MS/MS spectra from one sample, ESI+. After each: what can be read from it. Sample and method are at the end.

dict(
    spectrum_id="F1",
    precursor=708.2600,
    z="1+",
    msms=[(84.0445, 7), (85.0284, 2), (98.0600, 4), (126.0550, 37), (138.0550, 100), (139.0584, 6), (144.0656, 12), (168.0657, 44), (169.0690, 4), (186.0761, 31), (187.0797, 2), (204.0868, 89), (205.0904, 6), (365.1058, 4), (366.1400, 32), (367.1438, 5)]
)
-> Tentatively (a-mannosyl)2-b-mannosyl-N-acetylglucosamine, CC(=O)NC1C(O)OC(CO)C(OC2OC(CO)C(O)C(OC3OC(CO)C(O)C(OC4OC(CO)C(O)C(O)C4O)C3O)C2O)C1O or a related isomer (C26H45NO21, [M+H]+). Class: Organooxygen compounds. Eluted at 0.3 min.
Fragment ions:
  m/z 84.0445 C4H6NO+
  m/z 126.0550 C6H8NO2+
  m/z 138.0550 C7H8NO2+
  m/z 144.0656 C6H10NO3+
  m/z 168.0657 C8H10NO3+
  m/z 186.0761 C8H12NO4+
  m/z 204.0868 C8H14NO5+
  m/z 366.1400 C14H24NO10+

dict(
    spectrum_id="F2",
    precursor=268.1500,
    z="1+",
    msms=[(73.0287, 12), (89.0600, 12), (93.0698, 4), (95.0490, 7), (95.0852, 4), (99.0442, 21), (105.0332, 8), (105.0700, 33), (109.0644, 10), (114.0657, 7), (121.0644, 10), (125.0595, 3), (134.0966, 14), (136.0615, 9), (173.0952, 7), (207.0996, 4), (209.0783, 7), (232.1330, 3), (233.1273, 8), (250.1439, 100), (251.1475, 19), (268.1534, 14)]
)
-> Low-mass fragments fit 134.0966 C9H12N+, 89.0600 C4H9O2+, 73.0287 C3H5O2+. Eluted at 1.6 min.

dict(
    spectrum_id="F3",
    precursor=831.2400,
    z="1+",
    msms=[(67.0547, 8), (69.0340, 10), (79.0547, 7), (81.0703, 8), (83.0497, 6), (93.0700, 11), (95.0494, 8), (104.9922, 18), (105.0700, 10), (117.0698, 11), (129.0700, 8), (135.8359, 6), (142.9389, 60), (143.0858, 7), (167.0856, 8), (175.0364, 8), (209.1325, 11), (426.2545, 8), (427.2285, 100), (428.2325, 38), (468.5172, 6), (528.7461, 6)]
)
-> Low-mass fragments fit 143.0858 C11H11+, 129.0700 C10H9+, 117.0698 C9H9+, 105.0700 C8H9+, 95.0494 C6H7O+, 93.0700 C7H9+, 83.0497 C5H7O+, 81.0703 C6H9+, 79.0547 C6H7+, 69.0340 C4H5O+, 67.0547 C5H7+. Eluted at 3.0 min.

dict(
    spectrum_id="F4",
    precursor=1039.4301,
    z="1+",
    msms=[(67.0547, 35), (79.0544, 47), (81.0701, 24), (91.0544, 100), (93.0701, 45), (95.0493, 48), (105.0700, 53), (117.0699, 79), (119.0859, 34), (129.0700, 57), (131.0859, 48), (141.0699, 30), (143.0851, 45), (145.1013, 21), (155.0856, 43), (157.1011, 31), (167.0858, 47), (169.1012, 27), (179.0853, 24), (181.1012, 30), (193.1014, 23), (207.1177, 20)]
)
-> Low-mass fragments fit 169.1012 C13H13+, 157.1011 C12H13+, 155.0856 C12H11+, 145.1013 C11H13+, 143.0851 C11H11+, 141.0699 C11H9+, 131.0859 C10H11+, 129.0700 C10H9+, 119.0859 C9H11+, 117.0699 C9H9+, 105.0700 C8H9+, 93.0701 C7H9+, 91.0544 C7H7+, 81.0701 C6H9+, 79.0544 C6H7+, 67.0547 C5H7+. Commonly read as 91.0544 (benzyl or tropylium), though other structures fit. Eluted at 3.8 min.

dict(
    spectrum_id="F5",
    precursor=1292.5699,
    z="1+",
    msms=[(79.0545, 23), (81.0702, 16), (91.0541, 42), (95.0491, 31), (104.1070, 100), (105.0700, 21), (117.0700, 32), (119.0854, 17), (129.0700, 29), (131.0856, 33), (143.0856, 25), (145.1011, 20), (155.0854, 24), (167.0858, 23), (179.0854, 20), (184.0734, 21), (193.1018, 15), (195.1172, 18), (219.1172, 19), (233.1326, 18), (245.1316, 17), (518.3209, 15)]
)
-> Low-mass fragments fit 155.0854 C12H11+, 145.1011 C11H13+, 143.0856 C11H11+, 131.0856 C10H11+, 129.0700 C10H9+, 119.0854 C9H11+, 117.0700 C9H9+, 105.0700 C8H9+, 104.1070 C5H14NO+, 91.0541 C7H7+, 81.0702 C6H9+, 79.0545 C6H7+. Commonly read as 104.1070 (choline), 91.0541 (benzyl or tropylium), though other structures fit. Eluted at 4.1 min.

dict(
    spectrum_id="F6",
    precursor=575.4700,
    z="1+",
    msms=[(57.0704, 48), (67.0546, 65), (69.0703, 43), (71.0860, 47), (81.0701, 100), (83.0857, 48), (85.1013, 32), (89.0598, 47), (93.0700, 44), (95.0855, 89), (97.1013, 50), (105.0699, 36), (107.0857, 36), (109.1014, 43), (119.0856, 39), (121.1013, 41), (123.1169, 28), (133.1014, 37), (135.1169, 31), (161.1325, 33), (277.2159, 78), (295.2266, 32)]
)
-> Tentative composition C36H63O5+. Eluted at 5.0 min.
Fragment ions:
  m/z 57.0704 C4H9+
  m/z 67.0546 C5H7+
  m/z 69.0703 C5H9+
  m/z 71.0860 C5H11+
  m/z 81.0701 C6H9+
  m/z 83.0857 C6H11+
  m/z 85.1013 C6H13+
  m/z 93.0700 C7H9+
  m/z 95.0855 C7H11+
  m/z 97.1013 C7H13+
  m/z 105.0699 C8H9+
  m/z 107.0857 C8H11+
  m/z 109.1014 C8H13+
  m/z 119.0856 C9H11+
  m/z 121.1013 C9H13+
  m/z 123.1169 C9H15+
  m/z 133.1014 C10H13+
  m/z 135.1169 C10H15+
  m/z 161.1325 C12H17+
  m/z 277.2159 C18H29O2+
  m/z 295.2266 C18H31O3+

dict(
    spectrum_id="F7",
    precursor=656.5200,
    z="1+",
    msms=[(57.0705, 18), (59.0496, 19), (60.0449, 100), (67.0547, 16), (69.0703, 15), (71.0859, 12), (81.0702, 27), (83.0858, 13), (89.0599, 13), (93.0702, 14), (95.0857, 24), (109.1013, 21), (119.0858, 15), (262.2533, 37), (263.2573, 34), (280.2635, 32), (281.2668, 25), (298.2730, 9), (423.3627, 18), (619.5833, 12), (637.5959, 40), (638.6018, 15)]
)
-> Low-mass fragments fit 119.0858 C9H11+, 109.1013 C8H13+, 95.0857 C7H11+, 93.0702 C7H9+, 89.0599 C4H9O2+, 83.0858 C6H11+, 81.0702 C6H9+, 71.0859 C5H11+, 69.0703 C5H9+, 67.0547 C5H7+, 60.0449 C2H6NO+, 59.0496 C3H7O+, 57.0705 C4H9+. Eluted at 5.9 min.

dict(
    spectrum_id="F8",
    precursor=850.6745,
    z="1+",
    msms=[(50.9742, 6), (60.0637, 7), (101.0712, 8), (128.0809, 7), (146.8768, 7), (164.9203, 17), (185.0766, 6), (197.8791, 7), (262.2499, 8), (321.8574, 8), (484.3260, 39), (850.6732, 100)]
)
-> Tentative composition C48H93NNaO9+. A better scan would help confirm this. Eluted at 7.5 min.

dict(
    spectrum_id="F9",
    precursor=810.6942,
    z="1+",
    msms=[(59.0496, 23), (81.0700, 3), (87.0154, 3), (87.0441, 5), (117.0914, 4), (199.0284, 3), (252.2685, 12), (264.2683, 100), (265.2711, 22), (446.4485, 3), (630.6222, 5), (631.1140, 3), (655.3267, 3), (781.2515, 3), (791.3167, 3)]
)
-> Low-mass fragments fit 87.0441 C4H7O2+, 59.0496 C3H7O+. Eluted at 7.5 min.

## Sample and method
Organism or sample type: Homo sapiens
Acquired on: Q Exactive
Time: day 7
Method: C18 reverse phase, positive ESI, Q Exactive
Material: feces
Extract: ethanol-water (9:1)
Keywords: SEED, untargeted metabolomics, fecal
Repository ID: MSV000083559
